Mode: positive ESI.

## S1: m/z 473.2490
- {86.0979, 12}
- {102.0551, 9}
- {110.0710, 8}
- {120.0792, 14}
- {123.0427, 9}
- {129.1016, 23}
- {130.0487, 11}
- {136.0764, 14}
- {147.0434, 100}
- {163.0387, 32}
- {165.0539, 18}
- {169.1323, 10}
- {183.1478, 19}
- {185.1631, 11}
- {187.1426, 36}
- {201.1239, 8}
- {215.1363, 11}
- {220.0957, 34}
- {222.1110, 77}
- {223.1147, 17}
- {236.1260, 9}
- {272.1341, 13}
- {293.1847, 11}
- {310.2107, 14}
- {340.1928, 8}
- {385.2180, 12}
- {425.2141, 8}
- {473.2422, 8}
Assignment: Tentative composition C25H34N3O6+. The selected precursor is its M+1 isotope peak. Retention 4.6 min.

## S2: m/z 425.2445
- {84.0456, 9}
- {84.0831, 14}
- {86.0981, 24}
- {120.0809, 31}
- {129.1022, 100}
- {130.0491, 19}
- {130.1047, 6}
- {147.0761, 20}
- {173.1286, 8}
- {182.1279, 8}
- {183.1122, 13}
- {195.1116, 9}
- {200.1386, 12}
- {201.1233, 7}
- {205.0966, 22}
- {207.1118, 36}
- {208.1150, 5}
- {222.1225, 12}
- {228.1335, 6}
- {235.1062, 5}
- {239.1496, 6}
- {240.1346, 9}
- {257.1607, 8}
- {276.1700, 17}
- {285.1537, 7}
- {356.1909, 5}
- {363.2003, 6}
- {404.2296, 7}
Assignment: Small ions: 147.0761 C5H11N2O3+, 84.0456 C4H6NO+. No confident formula. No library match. Retention 4.5 min.

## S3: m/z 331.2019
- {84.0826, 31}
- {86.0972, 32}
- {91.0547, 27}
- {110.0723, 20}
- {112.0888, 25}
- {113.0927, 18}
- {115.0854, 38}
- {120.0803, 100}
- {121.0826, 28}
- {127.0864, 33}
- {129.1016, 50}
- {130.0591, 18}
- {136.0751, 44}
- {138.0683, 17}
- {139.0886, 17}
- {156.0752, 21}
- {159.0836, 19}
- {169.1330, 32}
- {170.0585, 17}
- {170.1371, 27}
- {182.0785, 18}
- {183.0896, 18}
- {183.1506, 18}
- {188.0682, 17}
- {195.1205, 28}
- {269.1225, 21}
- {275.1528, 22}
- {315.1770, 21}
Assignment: Small ions: 91.0547 C7H7+, 86.0972 C5H12N+. Possible markers: 91.0547 (benzyl or tropylium), 86.0972 (leucine or isoleucine immonium). No confident formula. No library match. Retention 4.5 min.

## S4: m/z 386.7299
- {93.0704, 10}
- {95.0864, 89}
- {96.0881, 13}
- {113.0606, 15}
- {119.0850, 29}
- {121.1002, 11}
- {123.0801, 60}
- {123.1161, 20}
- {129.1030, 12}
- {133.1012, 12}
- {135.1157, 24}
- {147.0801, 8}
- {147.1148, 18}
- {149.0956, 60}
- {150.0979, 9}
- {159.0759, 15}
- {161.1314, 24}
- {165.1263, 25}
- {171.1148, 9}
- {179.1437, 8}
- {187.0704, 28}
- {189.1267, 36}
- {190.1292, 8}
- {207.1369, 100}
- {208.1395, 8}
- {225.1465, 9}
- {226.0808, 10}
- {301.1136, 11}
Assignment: Small ions: 159.0759 C6H11N2O3+, 133.1012 C10H13+, 119.0850 C9H11+, 113.0606 C6H9O2+, 95.0864 C7H11+, 93.0704 C7H9+. No confident formula. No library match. Retention 4.5 min.

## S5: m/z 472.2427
- {123.0437, 11} C7H7O2+
- {129.1018, 6}
- {130.0498, 10} C5H8NO3+
- {145.0267, 5}
- {147.0438, 18} C9H7O2+
- {147.0758, 10} C5H11N2O3+
- {163.0387, 42} C9H7O3+
- {165.0533, 9}
- {222.1112, 100} C12H16NO3+
- {223.1150, 15}
- {234.1109, 10} C13H16NO3+
- {293.1846, 15} C16H25N2O3+
- {310.2111, 13} C16H28N3O3+
- {472.2415, 26} C25H34N3O6+ precursor
Assignment: [M+H]+ of C25H33N3O6; best candidate, uncertain: O=C(C=Cc1ccc(O)c(O)c1)NCCCCNCCCNC(=O)CCc1ccc(O)c(O)c1. Retention 4.6 min.
Candidates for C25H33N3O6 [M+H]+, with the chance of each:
- O=C(C=Cc1ccc(O)c(O)c1)NCCCCNCCCNC(=O)CCc1ccc(O)c(O)c1 0.57
- none of these 0.43

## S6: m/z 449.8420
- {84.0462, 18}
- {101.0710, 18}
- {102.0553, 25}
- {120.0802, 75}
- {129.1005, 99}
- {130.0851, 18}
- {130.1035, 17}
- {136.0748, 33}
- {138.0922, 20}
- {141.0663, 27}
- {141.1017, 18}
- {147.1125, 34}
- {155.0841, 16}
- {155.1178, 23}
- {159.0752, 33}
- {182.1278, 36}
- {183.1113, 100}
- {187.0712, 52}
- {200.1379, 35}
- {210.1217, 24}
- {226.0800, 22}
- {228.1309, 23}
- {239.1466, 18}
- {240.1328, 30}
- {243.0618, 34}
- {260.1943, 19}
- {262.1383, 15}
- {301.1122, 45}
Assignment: Small ions: 147.1125 C6H15N2O2+, 138.0922 C8H12NO+, 102.0553 C4H8NO2+, 101.0710 C4H9N2O+. No confident formula. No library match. Retention 4.6 min.

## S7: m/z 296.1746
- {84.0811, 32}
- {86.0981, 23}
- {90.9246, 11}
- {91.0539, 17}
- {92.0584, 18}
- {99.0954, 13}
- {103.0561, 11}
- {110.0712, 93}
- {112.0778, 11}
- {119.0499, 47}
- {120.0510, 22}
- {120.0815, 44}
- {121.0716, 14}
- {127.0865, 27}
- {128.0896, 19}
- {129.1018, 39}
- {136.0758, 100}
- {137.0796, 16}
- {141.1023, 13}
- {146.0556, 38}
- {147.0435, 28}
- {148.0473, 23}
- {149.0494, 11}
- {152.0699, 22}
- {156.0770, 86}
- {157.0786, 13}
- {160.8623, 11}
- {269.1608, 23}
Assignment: Small ions: 91.0539 C7H7+, 84.0811 C5H10N+. Possible markers: 91.0539 (benzyl or tropylium), 84.0811 (lysine or pipecolate immonium). No confident formula. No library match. Retention 4.6 min.

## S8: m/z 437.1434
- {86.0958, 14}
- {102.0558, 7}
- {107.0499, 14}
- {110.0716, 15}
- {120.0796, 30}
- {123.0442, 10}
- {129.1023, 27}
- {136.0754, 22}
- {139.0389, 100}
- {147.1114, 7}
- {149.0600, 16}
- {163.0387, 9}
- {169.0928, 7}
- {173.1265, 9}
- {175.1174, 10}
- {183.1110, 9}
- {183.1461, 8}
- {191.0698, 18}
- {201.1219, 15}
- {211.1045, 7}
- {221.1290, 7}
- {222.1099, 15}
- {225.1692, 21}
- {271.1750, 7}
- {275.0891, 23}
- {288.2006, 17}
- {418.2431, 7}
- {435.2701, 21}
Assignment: Mass differences fit C6H10O5 to 275.0891. Small ions: 107.0499 C7H7O+, 102.0558 C4H8NO2+, 86.0958 C5H12N+. No confident formula. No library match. Retention 4.5 min.

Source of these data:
Species: Solanum tuberosum
Mass spectrometer: maXis Impact
Study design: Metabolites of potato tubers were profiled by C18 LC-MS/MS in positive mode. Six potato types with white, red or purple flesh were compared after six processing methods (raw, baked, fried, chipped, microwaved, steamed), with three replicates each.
Run details: material: potato tuber; strain: Mountain Rose; flesh color: Red; method: C18 reversed-phase, positive polarity, maXis Impact; treatment: Baked
Study: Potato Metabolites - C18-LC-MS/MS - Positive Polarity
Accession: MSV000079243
